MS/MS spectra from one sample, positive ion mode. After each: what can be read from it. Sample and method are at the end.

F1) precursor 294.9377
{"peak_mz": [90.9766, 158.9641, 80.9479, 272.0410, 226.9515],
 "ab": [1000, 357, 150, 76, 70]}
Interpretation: Reads as inorganic or metal-containing ion. Retention time: 12.8 min.

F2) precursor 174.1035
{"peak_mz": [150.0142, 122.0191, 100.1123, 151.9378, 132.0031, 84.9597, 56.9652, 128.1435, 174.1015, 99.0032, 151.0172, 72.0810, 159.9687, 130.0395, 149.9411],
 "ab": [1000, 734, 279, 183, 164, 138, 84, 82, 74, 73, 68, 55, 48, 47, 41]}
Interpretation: No confident match or formula. Retention time: 6.3 min.

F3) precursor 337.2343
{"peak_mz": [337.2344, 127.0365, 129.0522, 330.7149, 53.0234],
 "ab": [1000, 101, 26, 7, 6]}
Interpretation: Likely formula C18H34O4 ([M+Na]+, ion C18H34NaO4+). Retention time: 6.5 min.
Peak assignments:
  m/z 337.2344 precursor
  m/z 129.0522 C4H10NaO3+
  m/z 127.0365 C4H8NaO3+
Chance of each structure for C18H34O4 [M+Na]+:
  Dibutyl sebacate, CCCCOC(=O)CCCCCCCCC(=O)OCCCC (27%)
  other (73%)

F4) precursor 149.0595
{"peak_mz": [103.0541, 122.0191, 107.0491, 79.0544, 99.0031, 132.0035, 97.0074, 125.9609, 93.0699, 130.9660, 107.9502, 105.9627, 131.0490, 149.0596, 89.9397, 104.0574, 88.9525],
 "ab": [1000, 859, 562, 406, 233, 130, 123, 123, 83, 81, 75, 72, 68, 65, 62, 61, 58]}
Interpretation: Likely formula C9H8O2 ([M+H]+, ion C9H9O2+). Retention time: 0.5 min.
Peak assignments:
  m/z 149.0596 precursor
  m/z 131.0490 C9H7O+ (loss of H2O)
  m/z 107.0491 C7H7O+ (loss of C2H2O)
  m/z 103.0541 C8H7+ (loss of CH2O2)
  m/z 93.0699 C7H9+ (loss of C2O2)
  m/z 79.0544 C6H7+ (loss of C3H2O2)

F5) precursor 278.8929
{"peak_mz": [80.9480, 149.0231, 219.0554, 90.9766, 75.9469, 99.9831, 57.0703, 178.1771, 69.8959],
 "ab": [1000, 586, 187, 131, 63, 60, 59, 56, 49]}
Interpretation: Reads as inorganic or metal-containing ion. This scan alone may not settle the call. Retention time: 8.3 min.

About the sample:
Source: Homo sapiens
MS platform: Q Exactive
Study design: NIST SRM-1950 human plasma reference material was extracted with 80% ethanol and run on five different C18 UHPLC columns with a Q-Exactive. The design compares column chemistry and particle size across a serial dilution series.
Dose: dilution factor 25
Extract: 80% ethanol
Method: Kinetex 2.6 um C18
Material: serum (NIST SRM 1950)
Project: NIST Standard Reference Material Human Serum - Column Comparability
